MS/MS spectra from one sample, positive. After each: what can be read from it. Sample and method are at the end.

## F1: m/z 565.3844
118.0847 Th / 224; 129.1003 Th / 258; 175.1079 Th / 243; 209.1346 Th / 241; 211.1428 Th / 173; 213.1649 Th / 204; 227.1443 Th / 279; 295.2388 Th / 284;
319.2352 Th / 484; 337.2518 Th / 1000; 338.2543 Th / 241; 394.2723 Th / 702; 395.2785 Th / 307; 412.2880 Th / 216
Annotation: Likely formula C31H52N2O7 ([M+H]+, ion C31H53N2O7+). Class: Steroids and steroid derivatives. It comes off at 289 s.
Possible structures for C31H52N2O7 [M+H]+ (probability): CC(C)C(NC(=O)CNC(=O)CCC(C)C1CCC2C3C(O)CC4CC(O)CCC4(C)C3CC(O)C12C)C(=O)O (in silico), p=23% | something else, p=77%
Assigned peaks: m/z 175.1079 C7H15N2O3+ | m/z 211.1428 C11H19N2O2+ | m/z 213.1649 C16H21+ | m/z 227.1443 C16H19O+ | m/z 295.2388 C17H31N2O2+

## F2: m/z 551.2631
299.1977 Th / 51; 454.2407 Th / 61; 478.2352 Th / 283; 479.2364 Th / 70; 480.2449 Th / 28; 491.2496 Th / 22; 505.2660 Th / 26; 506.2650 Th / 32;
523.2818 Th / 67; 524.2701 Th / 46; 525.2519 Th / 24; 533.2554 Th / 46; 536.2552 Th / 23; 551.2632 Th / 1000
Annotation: Tentative composition C33H35N4O4+. Class: Tetrapyrroles and derivatives. It comes off at 431 s.
Assigned peaks: m/z 454.2407 C30H32NO3+ (loss of C3H3N3O) | m/z 478.2352 C32H32NO3+ (loss of CH3N3O) | m/z 525.2519 C31H33N4O4+ (loss of C2H2) | m/z 533.2554 C33H33N4O3+ (loss of H2O) | m/z 551.2632 C33H35N4O4+ (precursor)

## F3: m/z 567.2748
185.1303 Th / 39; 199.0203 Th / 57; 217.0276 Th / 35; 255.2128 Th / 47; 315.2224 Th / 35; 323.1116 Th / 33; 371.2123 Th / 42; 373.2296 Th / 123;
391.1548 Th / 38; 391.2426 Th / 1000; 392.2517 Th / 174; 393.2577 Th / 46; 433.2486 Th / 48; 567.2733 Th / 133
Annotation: Likely formula C27H44O11 ([M+Na]+, ion C27H44NaO11+). It comes off at 218 s.
Assigned peaks: m/z 199.0203 C6H8NaO6+ | m/z 391.2426 C21H36NaO5+ | m/z 567.2733 C27H44NaO11+ (precursor)

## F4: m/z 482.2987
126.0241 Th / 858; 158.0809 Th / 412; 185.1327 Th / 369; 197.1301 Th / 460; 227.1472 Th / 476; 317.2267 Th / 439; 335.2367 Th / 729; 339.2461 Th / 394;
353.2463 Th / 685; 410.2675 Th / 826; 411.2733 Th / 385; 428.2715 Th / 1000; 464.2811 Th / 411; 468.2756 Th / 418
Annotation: Unknown. It comes off at 266 s.

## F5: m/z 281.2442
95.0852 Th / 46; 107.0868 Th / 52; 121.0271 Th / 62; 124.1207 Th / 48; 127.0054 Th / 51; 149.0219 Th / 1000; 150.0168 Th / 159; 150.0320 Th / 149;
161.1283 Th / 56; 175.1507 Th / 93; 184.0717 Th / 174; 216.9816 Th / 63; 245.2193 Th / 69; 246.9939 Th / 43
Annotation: Tentative composition C18H33O2+. A better scan would help confirm this. Some main peaks are unassigned, so the spectrum may be mixed. It comes off at 379 s.

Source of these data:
Source given for the study: animalia
Mass spectrometer: maXis
Preparation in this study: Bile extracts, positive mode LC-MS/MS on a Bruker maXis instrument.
Material: bile
Method: positive mode LC-MS/MS, maXis
Dataset: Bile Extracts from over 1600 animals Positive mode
